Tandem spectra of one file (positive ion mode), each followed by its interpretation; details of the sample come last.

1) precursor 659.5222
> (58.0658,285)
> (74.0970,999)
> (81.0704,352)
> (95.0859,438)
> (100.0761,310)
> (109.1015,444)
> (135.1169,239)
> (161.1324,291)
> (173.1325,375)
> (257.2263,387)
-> Ion formula probably C39H72NaO6+. The call may need more than this one scan. Observed at 11.7 min.
Assigned peaks: 81.0704 = C6H9+ | 95.0859 = C7H11+ | 109.1015 = C8H13+ | 257.2263 = C19H29+

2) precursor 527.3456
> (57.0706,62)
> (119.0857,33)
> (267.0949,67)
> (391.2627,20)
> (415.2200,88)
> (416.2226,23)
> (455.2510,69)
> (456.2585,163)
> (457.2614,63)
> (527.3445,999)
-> Fragments with one fitting formula: 119.0857 C9H11+. Formula: undetermined. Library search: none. Observed at 11.8 min.

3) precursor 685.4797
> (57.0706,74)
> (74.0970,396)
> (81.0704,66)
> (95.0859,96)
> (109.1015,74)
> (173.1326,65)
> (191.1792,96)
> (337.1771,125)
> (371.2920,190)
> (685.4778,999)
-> Fragments with one fitting formula: 109.1015 C8H13+, 95.0859 C7H11+, 81.0704 C6H9+. Formula: undetermined. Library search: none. Observed at 11.8 min.

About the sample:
Source given for the study: environmental samples
Instrument: Q Exactive HF
Preparation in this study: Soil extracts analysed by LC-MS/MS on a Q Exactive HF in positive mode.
Sample: setting: forest; material: forest soil; method: positive mode LC-MS/MS, Q Exactive HF
Dataset: Tuebingen Forest Soil Meta-Metabolome
Keywords: Soil, Meta-Metabolome
